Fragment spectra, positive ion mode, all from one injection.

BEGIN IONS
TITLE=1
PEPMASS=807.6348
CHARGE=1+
146.9819 11 C2H5NaO4P+
624.5687 100
748.5619 31 C42H80NNaO6P+ (loss of C3H9N)
END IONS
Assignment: Tentatively the lipid SM 40:2;O2 (C45H89N2O6P, [M+Na]+). RT 1346 s.

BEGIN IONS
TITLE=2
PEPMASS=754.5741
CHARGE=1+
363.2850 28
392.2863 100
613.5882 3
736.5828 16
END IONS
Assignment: The ion is C43H81NO7P+. This scan alone may not settle the call. RT 1348 s.

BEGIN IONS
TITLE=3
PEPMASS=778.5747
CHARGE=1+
387.3107 28
392.3273 100 C21H47NO3P+
392.9315 3
420.3456 8 C26H46NO3+
637.6469 3
653.6879 5
654.6356 4
734.6548 9
735.6163 4
760.6729 19
END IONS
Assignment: Ion formula probably C45H81NO7P+. RT 1349 s.

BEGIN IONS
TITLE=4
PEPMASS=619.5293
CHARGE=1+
95.0853 37 C7H11+
97.1010 21 C7H13+
109.1012 30 C8H13+
121.1012 20 C9H13+
123.1169 20 C9H15+
133.1013 12 C10H13+
135.1170 20 C10H15+
137.1326 12 C10H17+
147.1171 12 C11H15+
149.1326 14 C11H17+
161.1328 12 C12H17+
263.2369 12 C18H31O+
337.2743 12 C21H37O3+
509.4720 12 C36H61O+
527.4828 77 C36H63O2+ (loss of C3H8O3)
545.4933 74 C36H65O3+ (loss of C3H6O2)
601.5200 48 C39H69O4+ (loss of H2O)
619.5299 100 C39H71O5+ (precursor)
END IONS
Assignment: Ion formula probably C39H71O5+. RT 1355 s.

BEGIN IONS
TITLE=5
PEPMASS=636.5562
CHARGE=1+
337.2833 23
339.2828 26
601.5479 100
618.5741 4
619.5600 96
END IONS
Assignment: Ion formula probably C39H74NO5+. This scan alone may not settle the call. Much of the strong signal is not assigned to this ion. RT 1360 s.

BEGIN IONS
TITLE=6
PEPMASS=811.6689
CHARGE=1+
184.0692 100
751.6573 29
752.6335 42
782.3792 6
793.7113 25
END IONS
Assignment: Ion formula probably C47H92N2O6P+. RT 1361 s.

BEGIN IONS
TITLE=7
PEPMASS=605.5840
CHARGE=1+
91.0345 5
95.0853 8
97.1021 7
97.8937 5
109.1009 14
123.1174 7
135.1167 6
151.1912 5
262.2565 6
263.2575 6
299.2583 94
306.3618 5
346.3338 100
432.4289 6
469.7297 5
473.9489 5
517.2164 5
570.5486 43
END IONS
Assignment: Neutral losses: H2O + NH3 to 570.5486. Low-mass fragments fit 135.1167 C10H15+, 123.1174 C9H15+, 109.1009 C8H13+, 95.0853 C7H11+. RT 1363 s.

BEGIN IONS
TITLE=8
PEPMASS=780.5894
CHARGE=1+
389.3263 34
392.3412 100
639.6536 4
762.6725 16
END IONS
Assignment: Likely the lipid PE 40:3 (C45H84NO8P, [M+H-H2O]+). RT 1370 s.

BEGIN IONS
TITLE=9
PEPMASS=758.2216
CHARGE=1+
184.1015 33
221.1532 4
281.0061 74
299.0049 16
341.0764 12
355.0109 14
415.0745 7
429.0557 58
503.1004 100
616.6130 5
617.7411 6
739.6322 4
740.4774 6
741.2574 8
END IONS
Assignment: Likely siloxane background ion. This scan alone may not settle the call. RT 1377 s.

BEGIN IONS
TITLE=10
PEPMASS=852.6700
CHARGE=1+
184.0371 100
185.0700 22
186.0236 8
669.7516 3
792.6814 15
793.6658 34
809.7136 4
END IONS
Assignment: Tentatively the lipid PC O-42:5 (C50H92NO7P, [M+H]+). The selected precursor is its M+2 isotope peak. RT 1379 s.

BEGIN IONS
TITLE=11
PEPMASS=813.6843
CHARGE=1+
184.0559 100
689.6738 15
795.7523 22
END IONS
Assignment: Ion formula probably C47H94N2O6P+. This scan alone may not settle the call. Much of the strong signal is not assigned to this ion. RT 1379 s.

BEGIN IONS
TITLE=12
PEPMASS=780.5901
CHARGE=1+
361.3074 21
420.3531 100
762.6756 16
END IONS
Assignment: Likely the lipid PE 40:3 (C45H84NO8P, [M+H-H2O]+). This scan alone may not settle the call. RT 1387 s.

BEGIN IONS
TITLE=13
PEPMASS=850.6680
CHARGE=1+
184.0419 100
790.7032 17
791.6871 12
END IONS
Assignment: Ion formula probably C50H93NO7P+. This scan alone may not settle the call. RT 1388 s.

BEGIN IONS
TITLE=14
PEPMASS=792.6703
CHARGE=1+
252.2692 13 C17H34N+
264.2687 100 C18H34N+
265.2721 11
282.2795 13 C18H36NO+
614.6241 5 C42H80NO+
END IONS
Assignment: Likely the lipid HexCer 42:2;O2 (C48H91NO8, [M+H-H2O]+). RT 1410 s.

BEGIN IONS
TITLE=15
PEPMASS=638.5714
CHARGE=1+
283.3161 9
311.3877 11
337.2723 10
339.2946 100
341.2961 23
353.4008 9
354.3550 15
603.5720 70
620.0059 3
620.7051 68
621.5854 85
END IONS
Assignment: The ion is C39H76NO5+. Much of the strong signal is not assigned to this ion. RT 1412 s.

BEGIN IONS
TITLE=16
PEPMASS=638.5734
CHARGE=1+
283.2634 100 C18H35O2+
311.2946 100 C20H39O2+
END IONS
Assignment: Ion formula probably C39H76NO5+. RT 1422 s.

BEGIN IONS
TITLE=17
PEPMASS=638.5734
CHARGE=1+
283.2320 86
311.2824 100
328.2962 5
339.2796 7
341.3038 5 C21H41O3+
356.3400 4
603.5842 5
620.5714 7
621.5386 5
END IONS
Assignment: Ion formula probably C39H76NO5+. This scan alone may not settle the call. RT 1422 s.

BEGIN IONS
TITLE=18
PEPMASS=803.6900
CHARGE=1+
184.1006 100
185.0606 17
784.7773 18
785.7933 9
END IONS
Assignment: Ion formula probably C46H94N2O6P+. The selected precursor is its M+2 isotope peak. RT 1426 s.

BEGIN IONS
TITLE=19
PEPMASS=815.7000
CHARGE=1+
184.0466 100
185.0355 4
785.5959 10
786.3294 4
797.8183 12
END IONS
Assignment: Ion formula probably C47H96N2O6P+. RT 1426 s.

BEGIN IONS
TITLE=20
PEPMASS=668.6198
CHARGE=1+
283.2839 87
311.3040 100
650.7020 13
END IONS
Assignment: Ion formula probably C41H82NO5+. This scan alone may not settle the call. Much of the strong signal is not assigned to this ion. RT 1432 s.

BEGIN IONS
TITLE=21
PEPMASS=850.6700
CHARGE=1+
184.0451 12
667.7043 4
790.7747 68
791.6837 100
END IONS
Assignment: The ion is C50H93NO7P+. This scan alone may not settle the call. RT 1435 s.

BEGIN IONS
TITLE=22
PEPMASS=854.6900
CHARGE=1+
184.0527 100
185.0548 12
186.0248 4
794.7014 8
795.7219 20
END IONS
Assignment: Tentatively the lipid PC O-42:4 (C50H94NO7P, [M+H]+). The selected precursor is its M+2 isotope peak. RT 1441 s.

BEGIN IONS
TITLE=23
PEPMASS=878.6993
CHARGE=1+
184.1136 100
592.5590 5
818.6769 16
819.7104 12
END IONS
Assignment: Ion formula probably C52H97NO7P+. RT 1443 s.

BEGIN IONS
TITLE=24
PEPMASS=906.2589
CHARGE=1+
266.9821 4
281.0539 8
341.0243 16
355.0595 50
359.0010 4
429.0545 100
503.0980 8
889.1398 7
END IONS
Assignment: Likely siloxane background ion. This scan alone may not settle the call. RT 1449 s.

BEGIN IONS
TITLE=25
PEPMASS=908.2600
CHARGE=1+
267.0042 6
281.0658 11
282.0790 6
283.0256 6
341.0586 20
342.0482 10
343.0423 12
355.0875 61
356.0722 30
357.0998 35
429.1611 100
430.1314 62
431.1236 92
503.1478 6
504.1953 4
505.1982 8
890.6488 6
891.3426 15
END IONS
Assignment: Likely siloxane background ion. This scan alone may not settle the call. RT 1450 s.

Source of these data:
Acquired on: LTQ Velos ETD
Study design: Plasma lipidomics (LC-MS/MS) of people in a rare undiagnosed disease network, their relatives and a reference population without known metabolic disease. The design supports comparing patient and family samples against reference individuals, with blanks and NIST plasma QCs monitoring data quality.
Method: LC-MS/MS lipidomics positive mode
Run type: pooled QC
Project: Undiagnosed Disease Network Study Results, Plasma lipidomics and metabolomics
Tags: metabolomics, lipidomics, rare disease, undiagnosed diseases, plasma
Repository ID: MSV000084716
